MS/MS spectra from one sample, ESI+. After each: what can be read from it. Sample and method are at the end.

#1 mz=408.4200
# tall
408.422 [precursor]
# medium
156.137 [C9H18NO+]
# short
184.166
Assignment: Likely formula C27H53NO ([M+H]+, ion C27H54NO+). This scan alone may not settle the call. Confidence 0.76. Eluted at 635 s.

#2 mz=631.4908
# tall
631.492 [precursor]
# short
319.226, 629.481, 375.253 [C21H36NaO4+], 313.279, 320.233, 293.207 [C16H30NaO3+]
Assignment: Likely formula C37H68O6 ([M+Na]+, ion C37H68NaO6+). Class: Glycerolipids. Confidence 0.96. Eluted at 639 s.

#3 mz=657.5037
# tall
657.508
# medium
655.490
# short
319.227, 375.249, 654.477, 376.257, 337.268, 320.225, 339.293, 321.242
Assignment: Tentative composition C39H70NaO6+. Eluted at 640 s.

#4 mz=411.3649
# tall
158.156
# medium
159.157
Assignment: The ion is C29H47O+. Another ion of the same compound would help confirm this. Eluted at 644 s.

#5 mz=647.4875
# tall
647.487
# medium
355.284
# short
419.275 [C23H40NaO5+], 293.206, 559.438, 211.205 [C14H27O+], 327.247, 645.445, 645.484, 356.281, 381.302, 321.244, 560.442
Assignment: Tentative composition C37H68NaO7+. This scan alone may not settle the call. Confidence 0.75. Eluted at 646 s.

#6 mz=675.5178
# tall
675.518 [precursor]
# medium
293.210
# short
321.242, 587.470, 383.317, 565.485, 447.309 [C25H44NaO5+], 295.225 [C16H32NaO3+], 384.326, 355.280, 419.283 [C23H40NaO5+], 590.489, 381.299
Assignment: Tentative composition C39H72NaO7+. Eluted at 678 s.

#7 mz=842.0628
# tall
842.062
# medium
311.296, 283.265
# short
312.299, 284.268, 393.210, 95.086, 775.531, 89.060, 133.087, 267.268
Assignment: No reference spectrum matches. Formula: undetermined. Low-mass fragments fit 95.086 C7H11+, 89.060 C4H9O2+. Eluted at 709 s.

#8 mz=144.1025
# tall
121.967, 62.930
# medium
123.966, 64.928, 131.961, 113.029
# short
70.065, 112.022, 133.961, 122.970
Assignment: Reads as inorganic or metal-containing ion. Confidence 0.80. Eluted at 715 s.

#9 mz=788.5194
# tall
164.009 [C2H8NNaO4P+], 184.073, 647.500, 788.518 [precursor], 645.486, 786.502
# medium
745.477 [C41H71NaO8P+], 120.966, 743.461 [C41H69NaO8P+], 785.492, 646.486, 648.503, 625.518, 649.517, 623.502, 746.480, 744.463
# short
784.484, 626.518, 415.224, 650.521, 651.538 [C41H72NaO4+], 185.078, 624.507, 145.998 [C2H6NNaO3P+], 182.018 [C2H10NNaO5P+], 226.952, 487.220, 339.288, 747.483, 463.222, 185.991, 663.502, 165.013, 433.236, 167.977
Assignment: Tentative composition C43H76NNaO8P+. Class: Glycerophospholipids. Confidence 0.87. Eluted at 731 s.

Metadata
Source given for the study: food metagenome
Instrument: maXis
Preparation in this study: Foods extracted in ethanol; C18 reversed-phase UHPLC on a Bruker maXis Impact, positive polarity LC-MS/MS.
Extract: ethanol
Material: food
Method: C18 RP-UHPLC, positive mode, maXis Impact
Dose: 1x dilution
Study: FOOD Project - Plate 1
